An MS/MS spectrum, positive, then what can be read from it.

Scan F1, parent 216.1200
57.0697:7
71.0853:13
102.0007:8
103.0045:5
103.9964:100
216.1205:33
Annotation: Fragments with one fitting formula: 71.0853 C5H11+, 57.0697 C4H9+. RT 15.2 min.

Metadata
MS platform: Q Exactive
Run type: blank
Study: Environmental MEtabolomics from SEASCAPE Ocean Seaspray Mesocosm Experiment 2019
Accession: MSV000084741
